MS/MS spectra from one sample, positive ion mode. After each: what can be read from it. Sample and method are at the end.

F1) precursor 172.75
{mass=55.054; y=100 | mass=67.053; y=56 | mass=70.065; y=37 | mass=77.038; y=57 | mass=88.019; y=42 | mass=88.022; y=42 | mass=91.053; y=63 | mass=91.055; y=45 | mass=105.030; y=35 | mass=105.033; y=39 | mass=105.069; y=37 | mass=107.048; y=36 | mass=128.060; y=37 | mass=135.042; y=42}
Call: Formula: undetermined. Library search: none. RT = 555 s

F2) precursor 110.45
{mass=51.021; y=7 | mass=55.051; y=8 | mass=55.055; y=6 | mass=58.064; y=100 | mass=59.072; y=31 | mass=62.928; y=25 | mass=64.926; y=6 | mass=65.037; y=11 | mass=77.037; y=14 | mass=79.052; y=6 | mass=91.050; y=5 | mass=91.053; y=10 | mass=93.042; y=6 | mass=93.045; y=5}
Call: Formula: undetermined. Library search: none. RT = 555 s

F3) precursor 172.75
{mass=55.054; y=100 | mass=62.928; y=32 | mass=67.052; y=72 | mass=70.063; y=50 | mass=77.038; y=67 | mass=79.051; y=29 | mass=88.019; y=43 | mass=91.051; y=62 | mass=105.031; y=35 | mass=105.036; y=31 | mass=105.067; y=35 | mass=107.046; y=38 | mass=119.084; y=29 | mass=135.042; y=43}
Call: Formula: undetermined. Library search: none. RT = 555 s

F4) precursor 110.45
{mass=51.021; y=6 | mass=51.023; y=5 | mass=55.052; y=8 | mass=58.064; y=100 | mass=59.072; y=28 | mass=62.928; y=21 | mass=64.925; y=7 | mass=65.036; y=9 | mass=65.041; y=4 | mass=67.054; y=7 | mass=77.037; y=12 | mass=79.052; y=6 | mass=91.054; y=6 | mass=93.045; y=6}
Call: Formula: undetermined. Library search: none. RT = 556 s

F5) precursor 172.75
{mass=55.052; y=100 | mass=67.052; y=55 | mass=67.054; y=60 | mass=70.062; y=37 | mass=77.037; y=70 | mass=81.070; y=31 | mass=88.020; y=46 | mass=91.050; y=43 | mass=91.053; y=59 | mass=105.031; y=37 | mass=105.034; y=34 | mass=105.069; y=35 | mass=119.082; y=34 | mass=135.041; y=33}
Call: Formula: undetermined. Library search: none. RT = 556 s

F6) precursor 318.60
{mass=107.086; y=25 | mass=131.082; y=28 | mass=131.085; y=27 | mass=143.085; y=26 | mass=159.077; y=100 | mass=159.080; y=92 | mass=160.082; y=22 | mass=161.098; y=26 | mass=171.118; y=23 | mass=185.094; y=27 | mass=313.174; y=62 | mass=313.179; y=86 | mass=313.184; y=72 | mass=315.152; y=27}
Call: Fragments with one fitting formula: 107.086 C8H11+. Formula: undetermined. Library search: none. RT = 556 s

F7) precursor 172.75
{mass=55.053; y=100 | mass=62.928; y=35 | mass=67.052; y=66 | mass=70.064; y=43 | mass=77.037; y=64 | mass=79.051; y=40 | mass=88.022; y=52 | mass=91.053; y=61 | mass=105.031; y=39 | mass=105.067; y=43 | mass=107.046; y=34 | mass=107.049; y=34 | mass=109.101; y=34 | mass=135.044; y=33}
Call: Formula: undetermined. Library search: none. RT = 557 s

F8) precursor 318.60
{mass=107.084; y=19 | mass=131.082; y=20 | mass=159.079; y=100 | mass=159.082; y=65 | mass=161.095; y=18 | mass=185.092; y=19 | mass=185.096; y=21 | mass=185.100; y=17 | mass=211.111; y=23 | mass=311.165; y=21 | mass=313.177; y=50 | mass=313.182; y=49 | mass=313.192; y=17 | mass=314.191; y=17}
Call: Formula: undetermined. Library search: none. RT = 557 s

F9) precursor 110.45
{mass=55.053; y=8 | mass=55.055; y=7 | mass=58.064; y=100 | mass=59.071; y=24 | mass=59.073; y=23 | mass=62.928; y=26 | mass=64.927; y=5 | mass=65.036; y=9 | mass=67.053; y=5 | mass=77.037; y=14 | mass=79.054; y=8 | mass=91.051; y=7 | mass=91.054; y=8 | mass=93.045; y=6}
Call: Formula: undetermined. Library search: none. RT = 557 s

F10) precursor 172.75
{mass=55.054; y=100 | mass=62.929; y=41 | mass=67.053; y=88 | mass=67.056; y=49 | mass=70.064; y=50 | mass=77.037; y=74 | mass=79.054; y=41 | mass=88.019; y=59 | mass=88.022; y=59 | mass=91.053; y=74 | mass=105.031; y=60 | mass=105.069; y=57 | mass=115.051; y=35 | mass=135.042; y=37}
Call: Formula: undetermined. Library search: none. RT = 558 s

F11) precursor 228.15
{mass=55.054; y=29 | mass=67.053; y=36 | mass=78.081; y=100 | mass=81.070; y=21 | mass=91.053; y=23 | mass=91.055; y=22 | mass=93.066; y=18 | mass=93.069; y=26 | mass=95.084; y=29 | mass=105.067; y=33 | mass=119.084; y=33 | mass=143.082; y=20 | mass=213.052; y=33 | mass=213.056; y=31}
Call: Fragments with one fitting formula: 81.070 C6H9+. Formula: undetermined. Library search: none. RT = 558 s

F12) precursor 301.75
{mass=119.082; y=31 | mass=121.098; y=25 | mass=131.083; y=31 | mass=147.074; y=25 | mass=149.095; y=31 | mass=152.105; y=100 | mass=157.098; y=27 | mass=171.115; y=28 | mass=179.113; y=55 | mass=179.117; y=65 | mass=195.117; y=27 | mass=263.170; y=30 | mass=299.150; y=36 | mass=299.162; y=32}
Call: Formula: undetermined. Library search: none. RT = 558 s

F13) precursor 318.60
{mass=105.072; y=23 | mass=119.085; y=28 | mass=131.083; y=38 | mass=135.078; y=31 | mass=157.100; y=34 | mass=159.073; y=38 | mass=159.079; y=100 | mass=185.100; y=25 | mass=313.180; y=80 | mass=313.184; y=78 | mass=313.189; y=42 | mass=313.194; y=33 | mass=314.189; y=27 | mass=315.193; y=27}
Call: Formula: undetermined. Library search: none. RT = 558 s

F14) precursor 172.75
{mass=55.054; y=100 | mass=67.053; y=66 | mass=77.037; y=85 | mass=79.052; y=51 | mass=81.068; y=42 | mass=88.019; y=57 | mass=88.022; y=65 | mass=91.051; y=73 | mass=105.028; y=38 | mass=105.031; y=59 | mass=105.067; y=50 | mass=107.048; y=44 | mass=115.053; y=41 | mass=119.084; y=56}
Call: Formula: undetermined. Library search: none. RT = 558 s

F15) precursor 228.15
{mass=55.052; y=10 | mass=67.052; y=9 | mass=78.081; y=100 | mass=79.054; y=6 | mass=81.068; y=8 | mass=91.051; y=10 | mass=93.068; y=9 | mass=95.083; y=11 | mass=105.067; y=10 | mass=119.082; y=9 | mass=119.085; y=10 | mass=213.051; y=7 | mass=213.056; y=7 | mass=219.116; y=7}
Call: Fragments with one fitting formula: 119.085 C9H11+. Formula: undetermined. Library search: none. RT = 558 s

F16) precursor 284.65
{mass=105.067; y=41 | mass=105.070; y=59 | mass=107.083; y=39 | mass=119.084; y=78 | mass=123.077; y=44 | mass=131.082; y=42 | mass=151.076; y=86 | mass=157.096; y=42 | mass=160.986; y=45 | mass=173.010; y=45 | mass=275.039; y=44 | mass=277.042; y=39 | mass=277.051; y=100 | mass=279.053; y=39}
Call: Formula: undetermined. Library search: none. RT = 558 s

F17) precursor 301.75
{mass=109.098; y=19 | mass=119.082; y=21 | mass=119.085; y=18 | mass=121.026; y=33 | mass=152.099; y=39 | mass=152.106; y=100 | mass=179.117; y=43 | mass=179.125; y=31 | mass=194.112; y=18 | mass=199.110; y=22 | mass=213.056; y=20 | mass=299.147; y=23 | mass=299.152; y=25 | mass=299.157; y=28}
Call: Formula: undetermined. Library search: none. RT = 558 s

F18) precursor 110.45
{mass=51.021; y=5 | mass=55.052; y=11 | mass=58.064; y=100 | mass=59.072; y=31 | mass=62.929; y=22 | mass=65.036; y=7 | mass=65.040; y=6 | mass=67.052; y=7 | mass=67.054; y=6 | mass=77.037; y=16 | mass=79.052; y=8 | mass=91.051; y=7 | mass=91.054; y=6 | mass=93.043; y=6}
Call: Formula: undetermined. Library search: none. RT = 559 s

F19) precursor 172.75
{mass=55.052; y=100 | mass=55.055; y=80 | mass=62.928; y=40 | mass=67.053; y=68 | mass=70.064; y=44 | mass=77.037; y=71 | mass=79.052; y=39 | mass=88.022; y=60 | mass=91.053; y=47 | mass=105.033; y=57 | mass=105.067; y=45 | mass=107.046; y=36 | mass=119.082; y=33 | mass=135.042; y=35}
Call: Formula: undetermined. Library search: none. RT = 559 s

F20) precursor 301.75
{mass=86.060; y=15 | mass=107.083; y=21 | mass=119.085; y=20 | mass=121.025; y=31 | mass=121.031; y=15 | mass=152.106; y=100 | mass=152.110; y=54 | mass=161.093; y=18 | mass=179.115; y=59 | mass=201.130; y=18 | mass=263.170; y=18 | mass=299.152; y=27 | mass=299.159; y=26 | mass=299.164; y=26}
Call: Fragments with one fitting formula: 86.060 C4H8NO+. Formula: undetermined. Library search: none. RT = 559 s

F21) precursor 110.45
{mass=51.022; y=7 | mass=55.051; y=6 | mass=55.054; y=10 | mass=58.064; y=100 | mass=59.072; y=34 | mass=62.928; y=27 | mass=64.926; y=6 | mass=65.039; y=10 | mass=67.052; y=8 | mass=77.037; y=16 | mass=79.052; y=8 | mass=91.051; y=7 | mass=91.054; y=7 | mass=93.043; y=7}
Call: Formula: undetermined. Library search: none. RT = 560 s

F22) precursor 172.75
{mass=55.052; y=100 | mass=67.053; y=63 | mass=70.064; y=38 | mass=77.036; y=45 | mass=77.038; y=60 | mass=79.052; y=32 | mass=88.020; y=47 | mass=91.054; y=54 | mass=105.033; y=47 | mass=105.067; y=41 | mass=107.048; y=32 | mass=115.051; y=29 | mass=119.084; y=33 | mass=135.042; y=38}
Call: Formula: undetermined. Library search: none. RT = 560 s

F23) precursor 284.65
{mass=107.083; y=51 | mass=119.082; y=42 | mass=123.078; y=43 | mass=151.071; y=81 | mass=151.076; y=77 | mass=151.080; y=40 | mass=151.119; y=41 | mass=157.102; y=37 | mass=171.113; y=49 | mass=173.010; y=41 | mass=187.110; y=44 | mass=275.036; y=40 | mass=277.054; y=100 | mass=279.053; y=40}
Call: Formula: undetermined. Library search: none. RT = 560 s

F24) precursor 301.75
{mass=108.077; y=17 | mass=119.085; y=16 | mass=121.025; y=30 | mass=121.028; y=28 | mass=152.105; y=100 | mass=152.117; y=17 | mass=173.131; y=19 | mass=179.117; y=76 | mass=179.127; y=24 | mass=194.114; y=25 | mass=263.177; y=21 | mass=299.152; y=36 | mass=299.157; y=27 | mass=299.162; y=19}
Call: Formula: undetermined. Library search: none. RT = 560 s

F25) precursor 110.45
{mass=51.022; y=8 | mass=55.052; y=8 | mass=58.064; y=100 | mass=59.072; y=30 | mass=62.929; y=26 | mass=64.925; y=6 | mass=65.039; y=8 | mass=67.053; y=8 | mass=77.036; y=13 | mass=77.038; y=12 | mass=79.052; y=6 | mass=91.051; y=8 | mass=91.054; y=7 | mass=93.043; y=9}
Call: Formula: undetermined. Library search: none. RT = 560 s

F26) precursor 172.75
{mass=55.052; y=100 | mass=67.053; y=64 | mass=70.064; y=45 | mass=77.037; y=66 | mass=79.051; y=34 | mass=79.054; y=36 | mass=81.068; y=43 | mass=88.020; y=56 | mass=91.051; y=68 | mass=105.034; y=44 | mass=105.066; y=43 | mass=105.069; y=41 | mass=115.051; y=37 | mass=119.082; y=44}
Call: Formula: undetermined. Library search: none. RT = 560 s

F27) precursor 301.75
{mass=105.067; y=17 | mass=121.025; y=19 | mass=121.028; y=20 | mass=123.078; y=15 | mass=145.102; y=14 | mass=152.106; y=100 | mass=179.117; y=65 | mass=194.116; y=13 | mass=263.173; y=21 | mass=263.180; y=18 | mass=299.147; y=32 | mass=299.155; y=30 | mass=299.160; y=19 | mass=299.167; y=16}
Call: Formula: undetermined. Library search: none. RT = 560 s

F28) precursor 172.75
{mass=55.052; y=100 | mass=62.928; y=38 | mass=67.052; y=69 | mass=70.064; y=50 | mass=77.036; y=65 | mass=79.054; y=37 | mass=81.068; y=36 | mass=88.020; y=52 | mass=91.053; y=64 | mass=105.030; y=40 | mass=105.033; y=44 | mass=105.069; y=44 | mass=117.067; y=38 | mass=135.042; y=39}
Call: Formula: undetermined. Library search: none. RT = 561 s

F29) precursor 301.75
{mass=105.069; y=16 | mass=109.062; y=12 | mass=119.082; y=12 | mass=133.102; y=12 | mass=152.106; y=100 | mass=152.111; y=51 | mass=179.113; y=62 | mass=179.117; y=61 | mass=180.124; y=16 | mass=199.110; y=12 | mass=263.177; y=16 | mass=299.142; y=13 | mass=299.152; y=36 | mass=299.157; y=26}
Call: Formula: undetermined. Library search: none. RT = 561 s

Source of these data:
Study organism: Water
Preparation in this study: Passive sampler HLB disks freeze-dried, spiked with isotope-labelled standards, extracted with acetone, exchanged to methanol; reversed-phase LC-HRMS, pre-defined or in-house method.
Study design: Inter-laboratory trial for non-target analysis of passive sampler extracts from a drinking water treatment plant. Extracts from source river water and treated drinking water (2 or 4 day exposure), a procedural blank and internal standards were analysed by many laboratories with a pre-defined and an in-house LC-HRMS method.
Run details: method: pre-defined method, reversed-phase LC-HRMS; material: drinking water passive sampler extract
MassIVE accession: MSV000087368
